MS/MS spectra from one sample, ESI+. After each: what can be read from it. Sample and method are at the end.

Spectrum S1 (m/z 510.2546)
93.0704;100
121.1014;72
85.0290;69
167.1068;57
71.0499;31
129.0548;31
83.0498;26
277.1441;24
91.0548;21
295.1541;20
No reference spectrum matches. Formula: undetermined. By mass alone: 167.1068 C10H15O2+, 129.0548 C6H9O3+, 121.1014 C9H13+, 93.0704 C7H9+. CE 27.5.

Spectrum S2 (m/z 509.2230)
85.0291;100 C4H5O2+
141.0183;100 C6H5O4+
171.1380;73 C10H19O2+
153.1274;71 C10H17O+
113.0964;58 C7H13O+
95.0861;48 C7H11+
95.0133;41 C5H3O2+
97.0289;33 C5H5O2+
127.1118;31 C8H15O+
69.0343;25 C4H5O+
Ion C22H37O13+, likely [M+H]+ of C22H36O13; structure open. CE 27.5.

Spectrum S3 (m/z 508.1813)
128.0708;100 C6H10NO2+
147.0441;69 C9H7O2+
82.0658;42 C5H8N+
508.1815;26 precursor
119.0494;18 C8H7O+
363.1071;13 C18H19O8+ loss of C6H11NO3
142.0864;12 C7H12NO2+
188.0919;11 C8H14NO4+
91.0548;10 C7H7+
55.0551;9 C4H7+
Ion C24H30NO11+, likely [M+H]+ of C24H29NO11; structure open. CE 27.5.

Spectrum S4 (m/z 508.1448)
344.0765;100 C17H14NO7+ loss of C6H12O5
346.1007;78
137.0235;72 C7H5O3+
327.0499;64 C17H11O7+ loss of C6H15NO5
303.0491;44
85.0291;44 C4H5O2+
362.0871;36 C17H16NO8+ loss of C6H10O4
331.0772;34
71.0499;32 C4H7O+
316.0531;28
Ion C23H26NO12+, likely [M+H]+ of C23H25NO12; structure open. CE 27.5.

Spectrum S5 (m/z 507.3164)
85.0290;100 C4H5O2+
327.2526;77 C19H35O4+ loss of C6H12O6
69.0343;63 C4H5O+
95.0860;50 C7H11+
81.0706;48 C6H9+
69.0707;46 C5H9+
67.0550;46 C5H7+
97.0289;42 C5H5O2+
55.0551;34 C4H7+
235.2056;33 C16H27O+
Ion formula probably C25H47O10+. CE 27.5.

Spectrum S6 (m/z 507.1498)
345.0967;100 C18H17O7+ loss of C6H10O5
330.0732;23 C17H14O7+•
313.0704;20 C17H13O6+ loss of C7H14O6
151.0390;18 C8H7O3+
287.0549;7 C15H11O6+
298.0471;5
301.0702;4 C16H13O6+
[M+H]+ of C24H26O12; a weak lead is COc1cc(-c2oc3cc(OC4OC(CO)C(O)C(O)C4O)cc(OC)c3c(=O)c2OC)ccc1O or something close to it. Class: Flavonoids. CE 27.5.

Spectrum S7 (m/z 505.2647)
149.1325;100 C11H17+
237.1849;91 C15H25O2+
219.1744;48 C15H23O+
93.0704;43 C7H9+
311.2218;38 C18H31O4+ loss of C6H10O7
107.0859;33 C8H11+
329.2324;32 C18H33O5+ loss of C6H8O6
71.0499;29 C4H7O+
81.0705;28 C6H9+
121.1015;21 C9H13+
Ion formula probably C24H41O11+. CE 27.5.

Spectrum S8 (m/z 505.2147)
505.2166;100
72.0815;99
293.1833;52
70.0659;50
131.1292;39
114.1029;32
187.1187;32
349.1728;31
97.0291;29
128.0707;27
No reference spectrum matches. Formula: undetermined. By mass alone: 131.1292 C5H15N4+, 128.0707 C6H10NO2+, 114.1029 C5H12N3+. CE 27.5.

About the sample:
Species named by the depositors: Albizia julibrissin
Instrument: Q Exactive
Study: Reference metabolome of Albizia julibrissin, several tissues, redundant spectra removed
